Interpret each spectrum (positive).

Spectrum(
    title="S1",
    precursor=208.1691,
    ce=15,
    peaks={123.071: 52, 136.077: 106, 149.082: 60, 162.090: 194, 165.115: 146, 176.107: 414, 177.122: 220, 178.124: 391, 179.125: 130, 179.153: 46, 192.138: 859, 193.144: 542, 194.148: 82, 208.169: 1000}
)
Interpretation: Tentative composition C13H22NO+. This ion alone may not settle the call. Confidence 0.88. RT 996 s.
Annotated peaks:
  136.077 C8H10NO+ (loss of C5H12)
  165.115 C10H15NO+•
  178.124 C11H16NO+ (loss of C2H6)
  192.138 C12H18NO+ (loss of CH4)
  208.169 precursor

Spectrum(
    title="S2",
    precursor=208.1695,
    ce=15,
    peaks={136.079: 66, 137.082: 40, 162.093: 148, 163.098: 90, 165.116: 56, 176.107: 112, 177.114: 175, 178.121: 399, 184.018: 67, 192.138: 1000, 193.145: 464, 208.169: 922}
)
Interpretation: Tentative composition C13H22NO+. This ion alone may not settle the call. Confidence 0.56. RT 980 s.
Annotated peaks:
  192.138 C12H18NO+ (loss of CH4)
  193.145 C12H19NO+•
  208.169 precursor

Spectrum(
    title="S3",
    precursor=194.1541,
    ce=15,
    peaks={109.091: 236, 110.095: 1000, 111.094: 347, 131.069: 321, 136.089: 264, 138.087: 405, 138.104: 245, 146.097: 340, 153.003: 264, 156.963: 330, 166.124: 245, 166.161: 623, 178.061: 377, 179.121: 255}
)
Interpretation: Losses from the precursor: CO to 166.161, C2H4 to 166.124. Fragments with one fitting formula: 166.124 C10H16NO+. RT 1000 s.

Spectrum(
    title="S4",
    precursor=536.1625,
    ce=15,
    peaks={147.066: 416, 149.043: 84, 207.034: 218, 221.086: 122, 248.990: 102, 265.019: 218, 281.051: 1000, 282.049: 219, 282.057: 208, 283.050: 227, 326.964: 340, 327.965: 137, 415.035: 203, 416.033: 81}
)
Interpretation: Likely siloxane background ion. Confidence 0.95. RT 1016 s.

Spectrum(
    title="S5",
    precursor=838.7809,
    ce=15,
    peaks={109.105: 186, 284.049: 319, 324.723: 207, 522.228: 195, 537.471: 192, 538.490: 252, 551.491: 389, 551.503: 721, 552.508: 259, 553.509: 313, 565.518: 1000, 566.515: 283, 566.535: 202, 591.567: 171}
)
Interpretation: Ion formula C52H104NO6+; adduct and structure open. The spectrum may be mixed. RT 977 s.

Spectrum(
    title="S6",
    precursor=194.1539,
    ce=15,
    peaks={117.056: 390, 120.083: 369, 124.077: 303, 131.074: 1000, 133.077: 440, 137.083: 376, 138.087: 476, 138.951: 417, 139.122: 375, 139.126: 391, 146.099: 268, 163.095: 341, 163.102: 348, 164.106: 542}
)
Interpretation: Tentative composition C12H20NO+. Some main peaks are unassigned, so the spectrum may be mixed. RT 985 s.

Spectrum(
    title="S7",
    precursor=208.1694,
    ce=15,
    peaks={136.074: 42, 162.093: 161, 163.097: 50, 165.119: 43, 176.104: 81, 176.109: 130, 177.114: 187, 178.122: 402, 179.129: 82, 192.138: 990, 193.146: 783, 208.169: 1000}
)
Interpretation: Tentative composition C13H22NO+. This ion alone may not settle the call. Confidence 0.62. RT 1028 s.
Annotated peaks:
  178.122 C11H16NO+ (loss of C2H6)
  192.138 C12H18NO+ (loss of CH4)
  193.146 C12H19NO+•
  208.169 precursor

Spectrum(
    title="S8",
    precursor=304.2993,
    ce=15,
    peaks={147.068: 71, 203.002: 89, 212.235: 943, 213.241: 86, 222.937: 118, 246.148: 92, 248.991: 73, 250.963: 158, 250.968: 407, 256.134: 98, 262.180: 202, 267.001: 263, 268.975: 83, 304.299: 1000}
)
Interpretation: Tentative composition C21H38N+. Some main peaks are unassigned, so the spectrum may be mixed. RT 1019 s.

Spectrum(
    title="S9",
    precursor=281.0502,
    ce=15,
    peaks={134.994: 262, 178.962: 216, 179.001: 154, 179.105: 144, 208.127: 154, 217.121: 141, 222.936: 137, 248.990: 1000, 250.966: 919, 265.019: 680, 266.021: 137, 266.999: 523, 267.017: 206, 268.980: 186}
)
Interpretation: Losses from the precursor: C6H10O4 to 134.994. RT 984 s.

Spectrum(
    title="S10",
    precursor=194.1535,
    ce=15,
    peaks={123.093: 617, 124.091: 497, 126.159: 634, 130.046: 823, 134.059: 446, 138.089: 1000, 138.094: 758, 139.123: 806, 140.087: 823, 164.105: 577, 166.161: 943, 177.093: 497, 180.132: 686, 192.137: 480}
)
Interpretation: Tentative composition C12H20NO+. This scan alone may not settle the call. Some main peaks are unassigned, so the spectrum may be mixed. RT 1017 s.

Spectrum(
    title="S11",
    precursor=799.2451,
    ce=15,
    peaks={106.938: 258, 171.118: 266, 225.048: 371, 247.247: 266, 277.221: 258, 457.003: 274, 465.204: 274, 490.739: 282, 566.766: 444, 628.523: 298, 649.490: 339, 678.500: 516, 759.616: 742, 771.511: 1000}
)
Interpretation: Fragments with one fitting formula: 171.118 C13H15+. RT 1009 s.

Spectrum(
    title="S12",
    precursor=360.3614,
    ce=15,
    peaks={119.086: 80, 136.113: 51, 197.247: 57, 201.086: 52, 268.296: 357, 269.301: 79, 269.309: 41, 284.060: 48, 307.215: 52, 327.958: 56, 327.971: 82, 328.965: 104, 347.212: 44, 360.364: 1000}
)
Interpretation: Tentative composition C25H46N+. RT 1025 s.

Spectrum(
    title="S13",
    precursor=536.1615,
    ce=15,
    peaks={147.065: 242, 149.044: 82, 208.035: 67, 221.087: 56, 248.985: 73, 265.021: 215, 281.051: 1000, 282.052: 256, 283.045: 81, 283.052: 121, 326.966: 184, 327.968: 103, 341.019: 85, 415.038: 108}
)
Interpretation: Likely siloxane background ion. Confidence 0.95. RT 1000 s.

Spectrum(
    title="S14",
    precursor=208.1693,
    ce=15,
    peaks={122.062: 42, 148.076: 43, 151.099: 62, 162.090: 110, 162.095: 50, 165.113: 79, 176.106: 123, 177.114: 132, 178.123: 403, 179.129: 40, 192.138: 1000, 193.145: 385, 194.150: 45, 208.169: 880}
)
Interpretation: Tentative composition C13H22NO+. Confidence 0.57. RT 1013 s.
Annotated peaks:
  178.123 C11H16NO+ (loss of C2H6)
  192.138 C12H18NO+ (loss of CH4)
  193.145 C12H19NO+•
  208.169 precursor
Candidates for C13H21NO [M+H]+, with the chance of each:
  CC(C)(C)c1ccc(O)c(C(C)(C)C)n1 (in silico) (0.13)
  something else (0.87)

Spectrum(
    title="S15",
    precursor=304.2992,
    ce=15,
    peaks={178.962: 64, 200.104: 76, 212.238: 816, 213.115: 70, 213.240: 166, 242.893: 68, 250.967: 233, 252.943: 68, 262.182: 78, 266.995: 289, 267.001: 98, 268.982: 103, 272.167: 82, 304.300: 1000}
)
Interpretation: Tentatively Benzododecinium, CCCCCCCCCCCC[N+](C)(C)Cc1ccccc1 or a related isomer (C21H38N, [M]+). RT 1005 s.

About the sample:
Instrument: Waters SYNAPT G2-S
